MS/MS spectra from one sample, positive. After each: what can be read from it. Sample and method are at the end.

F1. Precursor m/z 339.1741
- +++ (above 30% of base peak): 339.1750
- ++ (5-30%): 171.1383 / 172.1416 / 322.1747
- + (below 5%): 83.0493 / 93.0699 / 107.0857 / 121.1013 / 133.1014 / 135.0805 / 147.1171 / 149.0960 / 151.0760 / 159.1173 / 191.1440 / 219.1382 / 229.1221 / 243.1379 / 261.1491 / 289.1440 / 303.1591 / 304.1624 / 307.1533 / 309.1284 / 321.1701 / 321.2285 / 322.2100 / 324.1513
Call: Small ions: 171.1383 C10H19O2+, 151.0760 C9H11O2+, 135.0805 C9H11O+. Eluted at 8.6 min.

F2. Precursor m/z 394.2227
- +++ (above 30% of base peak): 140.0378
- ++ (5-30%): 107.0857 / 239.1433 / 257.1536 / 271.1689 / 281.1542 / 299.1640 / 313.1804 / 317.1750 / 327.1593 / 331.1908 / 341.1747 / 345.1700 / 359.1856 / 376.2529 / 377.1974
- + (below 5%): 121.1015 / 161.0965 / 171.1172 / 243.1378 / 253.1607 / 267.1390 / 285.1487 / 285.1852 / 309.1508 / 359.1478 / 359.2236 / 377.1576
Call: Ion C21H32NO6+, likely [M+NH4]+ of C21H28O6; structure open. Much of the strong signal is not assigned to this ion. Eluted at 8.7 min.

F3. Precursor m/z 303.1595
- +++ (above 30% of base peak): 151.0392 [C8H7O3+] / 243.0790 / 245.1178 [C15H17O3+ (C3H6O lost)] / 303.1599 [precursor]
- ++ (5-30%): 105.0702 [C8H9+] / 107.0857 [C8H11+] / 109.1015 [C8H13+] / 151.0753 [C9H11O2+] / 157.1019 [C12H13+] / 159.0810 [C11H11O+] / 161.0966 [C11H13O+] / 173.0962 [C12H13O+] / 175.1122 [C12H15O+] / 193.0499 [C10H9O4+] / 197.1329 [C15H17+] / 201.0913 [C13H13O2+] / 202.0994 [C13H14O2+•] / 203.1068 [C13H15O2+] / 225.1284 [C16H17O+ (C2H6O3 lost)] / 227.1072 [C15H15O2+ (C3H8O2 lost)] / 229.0629 / 243.1380 [C16H19O2+ (C2H4O2 lost)] / 253.0632 / 257.1544 [C17H21O2+ (CH2O2 lost)] / 261.1490 [C16H21O3+ (C2H2O lost)] / 271.0719 / 285.1495 [C18H21O3+ (H2O lost)] / 285.1855
Call: The ion is C18H23O4+. This scan alone may not settle the call. Eluted at 8.7 min.

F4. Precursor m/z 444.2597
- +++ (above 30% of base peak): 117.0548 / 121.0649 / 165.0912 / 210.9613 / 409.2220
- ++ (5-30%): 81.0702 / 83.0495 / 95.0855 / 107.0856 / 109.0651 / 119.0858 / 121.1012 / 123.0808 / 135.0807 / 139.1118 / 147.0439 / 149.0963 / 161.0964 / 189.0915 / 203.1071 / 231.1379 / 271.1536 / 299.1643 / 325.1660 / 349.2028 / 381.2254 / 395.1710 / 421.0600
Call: Losses from the precursor: H2O + NH3 to 409.2220. Small ions: 149.0963 C10H13O+, 139.1118 C9H15O+, 135.0807 C9H11O+, 123.0808 C8H11O+, 121.1012 C9H13+, 121.0649 C8H9O+, 119.0858 C9H11+, 117.0548 C5H9O3+, 109.0651 C7H9O+, 107.0856 C8H11+, 95.0855 C7H11+, 83.0495 C5H7O+, 81.0702 C6H9+. Eluted at 8.7 min.

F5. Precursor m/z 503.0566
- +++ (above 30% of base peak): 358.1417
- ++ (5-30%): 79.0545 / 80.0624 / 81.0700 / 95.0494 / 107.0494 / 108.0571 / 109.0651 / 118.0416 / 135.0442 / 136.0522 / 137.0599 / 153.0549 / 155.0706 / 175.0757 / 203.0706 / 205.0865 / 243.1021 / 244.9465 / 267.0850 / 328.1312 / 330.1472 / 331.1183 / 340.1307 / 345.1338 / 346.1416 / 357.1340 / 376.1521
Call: Small ions: 155.0706 C8H11O3+, 153.0549 C8H9O3+, 137.0599 C8H9O2+, 109.0651 C7H9O+, 107.0494 C7H7O+, 95.0494 C6H7O+, 81.0700 C6H9+, 79.0545 C6H7+. Eluted at 8.7 min.

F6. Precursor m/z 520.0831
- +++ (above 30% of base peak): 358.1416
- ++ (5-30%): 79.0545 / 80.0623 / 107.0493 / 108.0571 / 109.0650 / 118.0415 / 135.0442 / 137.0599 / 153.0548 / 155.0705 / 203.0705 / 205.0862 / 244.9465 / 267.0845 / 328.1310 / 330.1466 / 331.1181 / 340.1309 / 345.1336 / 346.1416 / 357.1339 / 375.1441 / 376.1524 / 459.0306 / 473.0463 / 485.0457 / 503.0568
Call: Losses from the precursor: NH3 to 503.0568. Small ions: 155.0705 C8H11O3+, 153.0548 C8H9O3+, 137.0599 C8H9O2+, 109.0650 C7H9O+, 107.0493 C7H7O+, 79.0545 C6H7+. Ranked ion formulas (unconfirmed): C25H23KNO7S+, score 0.10; C24H23ClNO8S+, score 0.09. Eluted at 8.8 min.

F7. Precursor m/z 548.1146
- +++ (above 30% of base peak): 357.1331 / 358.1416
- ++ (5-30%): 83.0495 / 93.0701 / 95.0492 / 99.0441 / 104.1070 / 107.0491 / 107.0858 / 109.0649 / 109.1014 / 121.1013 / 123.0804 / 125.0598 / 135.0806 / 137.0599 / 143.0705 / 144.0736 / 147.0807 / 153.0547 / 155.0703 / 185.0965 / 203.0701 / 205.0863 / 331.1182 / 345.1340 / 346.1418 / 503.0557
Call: Small ions: 155.0703 C8H11O3+, 153.0547 C8H9O3+, 143.0705 C7H11O3+, 137.0599 C8H9O2+, 135.0806 C9H11O+, 125.0598 C7H9O2+, 123.0804 C8H11O+, 121.1013 C9H13+, 109.1014 C8H13+, 109.0649 C7H9O+, 107.0858 C8H11+, 107.0491 C7H7O+, 104.1070 C5H14NO+, 99.0441 C5H7O2+, 95.0492 C6H7O+, 93.0701 C7H9+, 83.0495 C5H7O+. Often a marker: 104.1070 (choline); isomers are possible. Ranked ion formulas (unconfirmed): C19H28NNaO14P+, score 0.17. Eluted at 8.8 min.

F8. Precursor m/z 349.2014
- +++ (above 30% of base peak): 184.1700 / 201.1964 / 331.1910 [C20H27O4+ (H2O lost)]
- ++ (5-30%): 81.0702 [C6H9+] / 83.0495 [C5H7O+] / 91.0544 [C7H7+] / 107.0855 [C8H11+] / 121.1013 [C9H13+] / 130.1593 / 172.1700 / 173.0970 [C12H13O+] / 183.1169 [C14H15+] / 203.1074 [C13H15O2+] / 229.1231 [C15H17O2+] / 231.1382 [C15H19O2+] / 257.1538 [C17H21O2+ (C3H8O3 lost)] / 257.2667 / 271.1378 / 271.1668 / 285.1853 [C19H25O2+ (CH2O2 + H2O lost)] / 289.1807 [C18H25O3+ (C2H4O2 lost)] / 299.1646 [C19H23O3+ (CH6O2 lost)] / 303.1960 [C19H27O3+ (CH2O2 lost)] / 311.3060 / 313.1798 [C20H25O3+ (2 H2O lost)] / 317.1752 [C19H25O4+ (CH4O lost)] / 331.1537 / 349.2021 [precursor]
Call: The ion is C20H29O5+. Eluted at 8.8 min.

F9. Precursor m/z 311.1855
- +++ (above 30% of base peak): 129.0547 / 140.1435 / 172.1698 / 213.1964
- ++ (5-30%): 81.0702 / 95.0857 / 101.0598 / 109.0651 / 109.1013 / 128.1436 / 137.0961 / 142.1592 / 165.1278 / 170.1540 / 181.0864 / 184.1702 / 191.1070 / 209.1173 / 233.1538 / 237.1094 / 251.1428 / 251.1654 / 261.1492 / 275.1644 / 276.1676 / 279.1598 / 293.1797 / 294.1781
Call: Best ion formula, uncertain: C17H27O5+. This scan alone may not settle the call. Eluted at 8.8 min.

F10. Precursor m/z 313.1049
- +++ (above 30% of base peak): 313.1049 [precursor]
- ++ (5-30%): 95.0853 [C7H11+] / 99.0441 [C5H7O2+] / 107.0855 [C8H11+] / 109.1012 [C8H13+] / 119.0856 [C9H11+] / 131.0704 [C6H11O3+] / 133.1014 [C10H13+] / 165.0918 [C10H13O2+] / 175.1118 [C12H15O+] / 197.0959 [C14H13O+] / 203.1071 [C13H15O2+] / 217.1228 [C14H17O2+ (C2HNaO3 lost)] / 281.1766 / 295.1687
- + (below 5%): 81.0701 [C6H9+] / 83.0493 [C5H7O+] / 105.0701 [C8H9+] / 121.1014 [C9H13+] / 123.0805 [C8H11O+] / 135.0805 [C9H11O+] / 172.1691 / 185.0964 [C13H13O+] / 211.1121 [C15H15O+] / 225.1282 / 253.1228 / 263.1289 / 263.1642
Call: Best ion formula, uncertain: C16H18NaO5+. Another ion of the same compound would help confirm this. Eluted at 8.8 min.

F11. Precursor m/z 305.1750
- +++ (above 30% of base peak): 287.1636 / 305.1748 [precursor]
- ++ (5-30%): 93.0701 [C7H9+] / 107.0857 [C8H11+] / 119.0859 [C9H11+] / 133.1013 [C10H13+] / 135.0806 [C9H11O+] / 151.0756 [C9H11O2+] / 157.1018 [C12H13+] / 159.1169 [C12H15+] / 161.0964 [C11H13O+] / 171.1168 [C13H15+] / 173.1325 [C13H17+] / 185.1325 [C14H17+] / 189.0918 [C12H13O2+] / 189.1274 [C13H17O+] / 199.1483 [C15H19+] / 199.1694 / 203.1068 [C13H15O2+] / 207.1381 [C13H19O2+ (C5H6O2 lost)] / 227.1433 [C16H19O+ (C2H6O3 lost)] / 231.1016 [C14H15O3+ (C4H10O lost)] / 241.1594 [C17H21O+ (CH2O2 + H2O lost)] / 245.1168 [C15H17O3+ (C3H8O lost)] / 245.1540 [C16H21O2+ (C2H4O2 lost)] / 249.1130 [C14H17O4+ (C4H8 lost)] / 259.1696 [C17H23O2+ (CH2O2 lost)] / 269.1540 [C18H21O2+ (2 H2O lost)]
Call: The ion is C18H25O4+. Eluted at 8.8 min.

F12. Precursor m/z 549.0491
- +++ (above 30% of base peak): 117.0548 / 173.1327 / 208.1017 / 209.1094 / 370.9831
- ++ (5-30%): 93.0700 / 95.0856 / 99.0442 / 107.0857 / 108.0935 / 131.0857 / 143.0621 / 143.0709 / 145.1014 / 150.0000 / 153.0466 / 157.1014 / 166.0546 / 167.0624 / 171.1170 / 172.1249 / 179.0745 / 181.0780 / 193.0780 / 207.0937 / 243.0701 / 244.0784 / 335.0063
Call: Small ions: 173.1327 C13H17+, 171.1170 C13H15+, 157.1014 C12H13+, 145.1014 C11H13+, 143.0709 C7H11O3+, 131.0857 C10H11+, 117.0548 C5H9O3+, 107.0857 C8H11+, 99.0442 C5H7O2+, 95.0856 C7H11+, 93.0700 C7H9+. Eluted at 8.8 min.

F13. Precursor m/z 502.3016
- +++ (above 30% of base peak): 85.0286 [C4H5O2+] / 221.1175 [C13H17O3+] / 467.2649 [C25H39O8+ (H2O + NH3 lost)]
- ++ (5-30%): 83.0494 [C5H7O+] / 103.0391 [C4H7O3+] / 139.1120 [C9H15O+] / 157.1227 [C9H17O2+] / 173.0810 [C8H13O4+] / 175.1121 [C12H15O+] / 191.0918 [C8H15O5+] / 203.1069 [C13H15O2+] / 395.2433 [C22H35O6+] / 449.2550 [C25H37O7+ (2 H2O + NH3 lost)]
- + (below 5%): 87.0443 [C4H7O2+] / 95.0857 / 97.0649 / 109.0650 / 111.1168 [C8H15+] / 121.0650 / 121.1011 [C9H13+] / 133.1014 / 135.0804 [C9H11O+] / 149.0963 / 161.0967 [C11H13O+] / 197.1172 / 277.1813 [C17H25O3+] / 313.2755 / 421.2593 [C24H37O6+ (CH7NO3 lost)]
Call: Ion C25H44NO9+, likely [M+NH4]+ of C25H40O9; structure open. Eluted at 8.8 min.

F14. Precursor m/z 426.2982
- +++ (above 30% of base peak): 104.1071 [C5H14NO+]
- ++ (5-30%): 95.0858 [C7H11+] / 96.0809 [C6H10N+] / 105.0702 [C8H9+] / 107.0859 [C8H11+] / 119.0859 [C9H11+] / 121.1012 [C9H13+] / 123.0805 [C8H11O+] / 133.1015 [C10H13+] / 157.1013 [C12H13+] / 173.0962 [C12H13O+] / 177.0915 [C11H13O2+] / 298.3104 [C19H40NO+] / 299.1646 / 303.1594 / 313.1797 / 331.1913 / 345.1697 / 345.2011 / 359.1858 / 363.1805 / 373.2027 / 377.1560 / 377.2010 / 391.1732 / 391.2167 / 409.1806 / 426.2953 [precursor]
Call: Tentatively the lipid LPC O-12:0 (C20H44NO6P, [M+H]+). This scan alone may not settle the call. Eluted at 8.8 min.

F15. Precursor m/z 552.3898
- +++ (above 30% of base peak): 117.0548 [C5H9O3+] / 173.1327 [C13H17+] / 174.1362 / 209.1087 / 210.1131 [C11H16NO3+] / 211.1062 / 212.1100 / 372.9804 / 373.9837 / 374.9775 / 534.3790 [C31H52NO6+ (H2O lost)] / 552.3900 [precursor]
- ++ (5-30%): 93.0700 [C7H9+] / 95.0858 [C7H11+] / 107.0856 [C8H11+] / 108.0939 / 118.0581 / 131.0860 [C10H11+] / 151.9971 / 157.1014 [C12H13+] / 171.1170 [C13H15+] / 172.1241 [C13H16+•] / 195.0754 / 208.1000 / 209.0581 / 210.0965 / 246.0748 [C10H14O7+•] / 247.0789
Call: Best ion formula, uncertain: C31H54NO7+. Eluted at 8.9 min.

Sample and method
Source given for the study: Ocean Environmental Samples
Mass spectrometer: Q Exactive
Method: Q Exactive LC-MS
Study: 220420 PlumesBlooms EnvMetabOrbi
